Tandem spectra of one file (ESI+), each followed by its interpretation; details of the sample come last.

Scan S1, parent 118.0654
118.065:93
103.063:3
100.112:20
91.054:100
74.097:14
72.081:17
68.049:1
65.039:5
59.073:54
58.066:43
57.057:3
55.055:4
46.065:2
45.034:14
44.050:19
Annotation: Composition C8H8N+; not identified further. RT = 20.5 min

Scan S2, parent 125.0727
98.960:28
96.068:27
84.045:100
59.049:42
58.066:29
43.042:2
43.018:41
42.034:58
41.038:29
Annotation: Low-mass fragments fit 84.045 C4H6NO+, 43.018 C2H3O+, 42.034 C2H4N+, 41.038 C3H5+. Possible markers: 84.045 (glutamate or glutamine fragment). RT = 22.4 min

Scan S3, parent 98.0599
98.060:19 (C5H8NO+ (precursor))
81.068:11
70.065:100 (C4H8N+ (CO lost))
68.082:2
68.050:32 (C4H6N+ (CH2O lost))
43.053:11 (C3H7+ (C2HNO lost))
41.038:28 (C3H5+ (C2H3NO lost))
Annotation: Composition C5H8NO+; not identified further. RT = 23.7 min.
Chance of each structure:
- Proline, O=C(O)C1CCCN1 as [M+H-H2O]+: 0.30
- 5-methyl-6H-1,3-oxazine, CC1=CN=COC1 as [M+H]+: 0.05
- something else: 0.65

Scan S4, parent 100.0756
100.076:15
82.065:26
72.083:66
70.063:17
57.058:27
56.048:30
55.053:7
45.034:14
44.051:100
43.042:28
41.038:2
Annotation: Composition C5H10NO+; not identified further. RT = 24.2 min

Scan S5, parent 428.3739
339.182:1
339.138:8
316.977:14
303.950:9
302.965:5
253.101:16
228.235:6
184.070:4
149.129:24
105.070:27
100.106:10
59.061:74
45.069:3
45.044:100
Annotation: Low-mass fragments fit 105.070 C8H9+, 59.061 C2H7N2+. Ranked ion formulas (unconfirmed): C26H46N5+ (score 0.11, explains 46%). RT = 24.4 min

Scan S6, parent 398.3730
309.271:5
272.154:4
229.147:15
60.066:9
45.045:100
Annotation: Ranked ion formulas (unconfirmed): C23H48N3O2+ (score 0.15, explains 48%). RT = 27.1 min

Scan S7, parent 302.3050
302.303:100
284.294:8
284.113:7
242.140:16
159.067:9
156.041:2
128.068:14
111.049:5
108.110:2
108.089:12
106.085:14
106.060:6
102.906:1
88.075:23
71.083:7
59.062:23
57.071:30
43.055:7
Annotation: Neutral losses: H2O to 284.294. Low-mass fragments fit 88.075 C4H10NO+, 43.055 C3H7+. RT = 29.6 min

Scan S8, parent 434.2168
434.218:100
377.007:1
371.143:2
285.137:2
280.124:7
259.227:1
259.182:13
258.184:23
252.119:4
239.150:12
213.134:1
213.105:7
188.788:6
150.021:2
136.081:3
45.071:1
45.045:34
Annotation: Best ion formula, uncertain: C23H32NO7+. This scan alone may not settle the call. RT = 30.8 min

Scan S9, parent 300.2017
227.212:10
214.042:7
210.186:20
177.112:1
169.027:12
133.085:10 (C6H13O3+ from *CCOCCOCCO)
102.128:1
89.059:15 (C4H9O2+ from *CCOCCO)
70.064:10
57.033:14 (C3H5O+)
45.034:100 (C2H5O+)
Annotation: [M+NH4]+ of C12H26O7, probably Hexaethylene glycol, OCCOCCOCCOCCOCCOCCO. RT = 34.4 min.
Chance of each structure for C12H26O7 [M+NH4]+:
- Hexaethylene glycol, OCCOCCOCCOCCOCCOCCO: 0.84
- something else: 0.16

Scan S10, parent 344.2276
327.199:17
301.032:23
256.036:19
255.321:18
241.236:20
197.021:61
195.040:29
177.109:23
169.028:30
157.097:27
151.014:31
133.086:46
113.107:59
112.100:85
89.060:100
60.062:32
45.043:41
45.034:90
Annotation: Tentatively heptaethylene glycol, OCCOCCOCCOCCOCCOCCOCCO (C14H30O8, [M+NH4]+). Much of the strong signal is not assigned to this ion. RT = 36.0 min

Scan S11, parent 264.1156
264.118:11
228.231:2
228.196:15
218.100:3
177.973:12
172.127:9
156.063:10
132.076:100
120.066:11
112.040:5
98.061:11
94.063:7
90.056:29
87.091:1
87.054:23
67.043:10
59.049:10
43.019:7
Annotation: Low-mass fragments fit 120.066 C4H10NO3+, 59.049 C3H7O+. RT = 36.5 min

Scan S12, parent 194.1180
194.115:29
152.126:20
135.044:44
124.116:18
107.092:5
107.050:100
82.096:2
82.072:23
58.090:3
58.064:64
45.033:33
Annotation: Best ion formula, uncertain: C11H16NO2+. RT = 37.3 min

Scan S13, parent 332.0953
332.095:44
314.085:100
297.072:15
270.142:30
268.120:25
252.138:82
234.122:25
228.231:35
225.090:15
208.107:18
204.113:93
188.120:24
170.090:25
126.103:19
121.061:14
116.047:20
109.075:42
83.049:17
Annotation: Best ion formula, uncertain: C11H19NNaO9+. The call may need more than this one scan. Much of the strong signal is not assigned to this ion. RT = 37.6 min

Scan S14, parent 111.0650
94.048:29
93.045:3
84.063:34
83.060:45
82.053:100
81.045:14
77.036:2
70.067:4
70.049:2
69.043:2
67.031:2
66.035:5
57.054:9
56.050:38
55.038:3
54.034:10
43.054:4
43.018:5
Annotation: Low-mass fragments fit 83.060 C4H7N2+, 81.045 C4H5N2+, 56.050 C3H6N+, 54.034 C3H4N+. RT = 39.1 min

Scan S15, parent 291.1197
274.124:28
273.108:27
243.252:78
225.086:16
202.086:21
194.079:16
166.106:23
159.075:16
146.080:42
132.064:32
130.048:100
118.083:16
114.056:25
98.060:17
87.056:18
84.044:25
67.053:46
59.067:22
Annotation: Best ion formula, uncertain: C11H19N2O7+. This scan alone may not settle the call. RT = 40.8 min

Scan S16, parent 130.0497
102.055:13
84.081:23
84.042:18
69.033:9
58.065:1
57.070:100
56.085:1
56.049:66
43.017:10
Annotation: Composition C5H8NO3+; not identified further. Much of the strong signal is not assigned to this ion. RT = 41.2 min

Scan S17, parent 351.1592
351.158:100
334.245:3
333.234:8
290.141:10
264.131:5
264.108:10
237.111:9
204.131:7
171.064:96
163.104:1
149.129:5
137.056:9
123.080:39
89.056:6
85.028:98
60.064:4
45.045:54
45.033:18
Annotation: Low-mass fragments fit 85.028 C4H5O2+, 45.033 C2H5O+. RT = 44.8 min

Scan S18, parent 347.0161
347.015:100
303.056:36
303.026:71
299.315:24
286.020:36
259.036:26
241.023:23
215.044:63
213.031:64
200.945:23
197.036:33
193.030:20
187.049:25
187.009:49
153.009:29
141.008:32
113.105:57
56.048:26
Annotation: Neutral losses: CO2 to 303.026. RT = 48.4 min

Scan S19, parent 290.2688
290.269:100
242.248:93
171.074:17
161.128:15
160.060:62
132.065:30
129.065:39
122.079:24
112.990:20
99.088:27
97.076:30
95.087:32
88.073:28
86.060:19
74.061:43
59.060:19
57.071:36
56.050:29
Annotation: Best ion formula, uncertain: C16H36NO3+. RT = 59.5 min

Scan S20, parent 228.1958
192.169:10
183.013:11
153.093:11
149.128:8
138.100:12
109.102:16
95.124:2
95.086:71 (C7H11+)
83.083:6
81.070:13 (C6H9+)
69.068:3
67.053:44
55.054:100 (C4H7+)
Annotation: Best ion formula, uncertain: C13H26NO2+. The call may need more than this one scan. RT = 59.6 min

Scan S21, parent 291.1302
246.112:19
243.249:6
242.241:8
189.084:29
160.061:93 (C6H10NO4+)
159.075:37
158.088:33
150.067:11 (C7H8N3O+)
132.065:100 (C5H10NO3+)
131.082:26 (C5H11N2O2+)
130.051:30
128.067:8
123.081:8 (C8H11O+)
114.051:6
87.055:22 (C3H7N2O+)
85.107:7
82.066:27
56.050:13 (C3H6N+)
Annotation: Best ion formula, uncertain: C10H19N4O6+. Another ion of the same compound would help confirm this. RT = 60.6 min

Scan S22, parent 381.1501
335.151:9
321.237:6
291.158:27
265.155:7
263.157:6
241.092:5 (C8H17O8+)
203.173:5
160.060:89 (C6H10NO4+)
158.116:11
132.064:47
114.090:29
114.053:19
109.064:18 (C7H9O+)
107.084:12
72.080:9 (C4H10N+)
70.065:100 (C4H8N+)
69.071:9
45.058:16
Annotation: Tentatively EGTA, O=C(O)CN(CCOCCOCCN(CC(=O)O)CC(=O)O)CC(=O)O (C14H24N2O10, [M+H]+). Another ion of the same compound would help confirm this. RT = 62.0 min

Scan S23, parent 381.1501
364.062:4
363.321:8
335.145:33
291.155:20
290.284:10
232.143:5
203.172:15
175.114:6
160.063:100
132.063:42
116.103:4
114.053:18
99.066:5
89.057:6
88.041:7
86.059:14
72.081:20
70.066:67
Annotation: Neutral losses: CH2O2 to 335.145. Low-mass fragments fit 99.066 C3H7N4+, 72.081 C4H10N+, 70.066 C4H8N+. Possible markers: 70.066 (proline immonium). Ranked ion formulas (unconfirmed): C15H21N6O6+ (score 0.12, explains 68%). RT = 63.1 min

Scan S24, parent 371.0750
354.150:6
325.251:11
295.108:6
255.133:12
238.037:79 (C7H12NO6S+)
220.027:10 (C7H10NO5S+)
210.044:53 (C6H12NO5S+)
199.975:6
189.163:7
160.061:100 (C6H10NO4+)
138.020:30
132.065:38 (C5H10NO3+)
114.090:9
114.052:20
111.042:10
109.097:8
45.045:14
45.034:10 (C2H5O+)
Annotation: Best ion formula, uncertain: C11H19N2O10S+. RT = 63.2 min.
Chance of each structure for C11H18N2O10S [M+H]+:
- O=C(O)CN(CCN(CC(=O)O)CC(=O)CS(=O)(=O)O)CC(=O)O (in silico): 0.17
- something else: 0.83

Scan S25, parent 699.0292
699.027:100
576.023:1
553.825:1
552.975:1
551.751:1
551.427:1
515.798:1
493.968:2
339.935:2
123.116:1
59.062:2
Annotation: Likely inorganic or metal-containing ion. RT = 63.3 min

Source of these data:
Sample origin: Homo sapiens
Instrument: 6545 Q-TOF LC/MS
Run details: dose: 10 uL injection
Data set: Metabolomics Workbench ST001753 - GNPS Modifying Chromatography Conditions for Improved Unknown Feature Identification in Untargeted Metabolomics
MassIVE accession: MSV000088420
